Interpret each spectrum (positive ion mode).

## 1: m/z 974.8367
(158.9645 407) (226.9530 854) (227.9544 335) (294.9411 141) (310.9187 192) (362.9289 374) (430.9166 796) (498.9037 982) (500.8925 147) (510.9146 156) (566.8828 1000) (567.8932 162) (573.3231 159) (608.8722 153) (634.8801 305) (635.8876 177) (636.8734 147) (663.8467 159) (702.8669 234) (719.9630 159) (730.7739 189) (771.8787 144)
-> Best ion formula, uncertain: C58H113NNaO8+. This ion alone may not settle the call. Much of the strong signal is not assigned to this ion. tR 11.1 min.

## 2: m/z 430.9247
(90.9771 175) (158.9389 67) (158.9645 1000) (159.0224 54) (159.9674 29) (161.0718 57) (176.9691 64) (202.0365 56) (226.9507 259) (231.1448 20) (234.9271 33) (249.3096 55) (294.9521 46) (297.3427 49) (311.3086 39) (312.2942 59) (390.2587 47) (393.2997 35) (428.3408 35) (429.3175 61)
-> Reads as inorganic or metal-containing ion. tR 11.3 min.

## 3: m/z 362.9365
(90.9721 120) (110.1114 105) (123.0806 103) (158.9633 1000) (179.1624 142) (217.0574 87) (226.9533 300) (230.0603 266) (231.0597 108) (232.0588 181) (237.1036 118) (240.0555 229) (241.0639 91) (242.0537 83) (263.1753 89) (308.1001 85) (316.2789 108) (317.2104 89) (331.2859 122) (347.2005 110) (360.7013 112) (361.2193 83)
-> Reads as inorganic or metal-containing ion. This scan alone may not settle the call. tR 11.6 min.

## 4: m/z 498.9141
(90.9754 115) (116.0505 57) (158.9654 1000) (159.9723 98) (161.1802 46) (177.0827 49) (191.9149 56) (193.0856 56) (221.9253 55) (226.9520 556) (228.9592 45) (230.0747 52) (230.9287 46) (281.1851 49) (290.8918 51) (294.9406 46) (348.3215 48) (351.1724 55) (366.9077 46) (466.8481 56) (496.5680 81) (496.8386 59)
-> Reads as inorganic or metal-containing ion. tR 11.7 min.

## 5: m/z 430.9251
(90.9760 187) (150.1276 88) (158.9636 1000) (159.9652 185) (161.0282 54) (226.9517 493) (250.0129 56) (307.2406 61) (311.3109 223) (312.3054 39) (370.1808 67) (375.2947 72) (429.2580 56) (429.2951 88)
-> Reads as inorganic or metal-containing ion. tR 11.9 min.

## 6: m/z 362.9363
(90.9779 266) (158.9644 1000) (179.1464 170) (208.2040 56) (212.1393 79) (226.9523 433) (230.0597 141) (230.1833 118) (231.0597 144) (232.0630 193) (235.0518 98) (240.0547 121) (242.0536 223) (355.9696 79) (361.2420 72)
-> Reads as inorganic or metal-containing ion. This scan alone may not settle the call. tR 12.2 min.

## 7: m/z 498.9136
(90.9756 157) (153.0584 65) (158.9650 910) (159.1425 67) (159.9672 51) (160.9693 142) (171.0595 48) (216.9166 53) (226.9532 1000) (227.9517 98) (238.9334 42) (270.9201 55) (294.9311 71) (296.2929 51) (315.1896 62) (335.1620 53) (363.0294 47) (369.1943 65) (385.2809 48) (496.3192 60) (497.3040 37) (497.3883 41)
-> Reads as inorganic or metal-containing ion. tR 12.3 min.

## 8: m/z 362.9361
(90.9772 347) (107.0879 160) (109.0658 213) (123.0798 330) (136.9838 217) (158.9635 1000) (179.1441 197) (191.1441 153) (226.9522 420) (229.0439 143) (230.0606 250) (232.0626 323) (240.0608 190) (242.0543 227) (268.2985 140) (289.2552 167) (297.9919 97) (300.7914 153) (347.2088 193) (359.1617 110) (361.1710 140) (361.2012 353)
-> Reads as inorganic or metal-containing ion. This scan alone may not settle the call. tR 12.7 min.

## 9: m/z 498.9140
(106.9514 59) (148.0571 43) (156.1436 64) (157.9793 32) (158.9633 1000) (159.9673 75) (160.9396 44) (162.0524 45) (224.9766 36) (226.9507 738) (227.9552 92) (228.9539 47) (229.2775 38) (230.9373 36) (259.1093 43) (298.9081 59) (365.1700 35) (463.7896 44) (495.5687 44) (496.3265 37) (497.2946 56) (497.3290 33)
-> Reads as inorganic or metal-containing ion. tR 12.8 min.

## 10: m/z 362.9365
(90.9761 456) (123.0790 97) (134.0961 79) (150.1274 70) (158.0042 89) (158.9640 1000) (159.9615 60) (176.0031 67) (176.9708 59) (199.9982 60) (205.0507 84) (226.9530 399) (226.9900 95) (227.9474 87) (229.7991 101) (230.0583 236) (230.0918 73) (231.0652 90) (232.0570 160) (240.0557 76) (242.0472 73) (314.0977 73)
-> Reads as inorganic or metal-containing ion. This scan alone may not settle the call. tR 13.1 min.

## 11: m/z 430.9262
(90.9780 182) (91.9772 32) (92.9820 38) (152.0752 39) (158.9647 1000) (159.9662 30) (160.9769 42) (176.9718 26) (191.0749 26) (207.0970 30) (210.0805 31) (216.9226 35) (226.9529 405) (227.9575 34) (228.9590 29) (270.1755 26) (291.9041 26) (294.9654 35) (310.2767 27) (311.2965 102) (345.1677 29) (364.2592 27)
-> Reads as inorganic or metal-containing ion. tR 13.2 min.

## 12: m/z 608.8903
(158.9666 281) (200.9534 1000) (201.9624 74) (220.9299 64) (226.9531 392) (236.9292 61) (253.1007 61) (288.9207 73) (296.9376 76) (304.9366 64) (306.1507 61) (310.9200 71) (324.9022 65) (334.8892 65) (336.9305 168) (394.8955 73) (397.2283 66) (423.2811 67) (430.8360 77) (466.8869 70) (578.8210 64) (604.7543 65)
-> Reads as inorganic or metal-containing ion. This scan alone may not settle the call. tR 13.2 min.

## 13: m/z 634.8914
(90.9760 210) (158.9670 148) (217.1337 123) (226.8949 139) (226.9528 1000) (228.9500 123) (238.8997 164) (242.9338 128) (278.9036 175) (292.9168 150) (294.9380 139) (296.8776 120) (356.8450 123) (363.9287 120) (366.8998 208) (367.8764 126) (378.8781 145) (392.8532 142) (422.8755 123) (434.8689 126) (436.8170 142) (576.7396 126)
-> Reads as inorganic or metal-containing ion. This scan alone may not settle the call. tR 13.2 min.

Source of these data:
Organism or sample type: Acropora yongei
MS platform: maXis
This injection: extract: 70% methanol; method: C18 UPLC, positive ESI, maXis Q-TOF; material: coral tissue extract
Title: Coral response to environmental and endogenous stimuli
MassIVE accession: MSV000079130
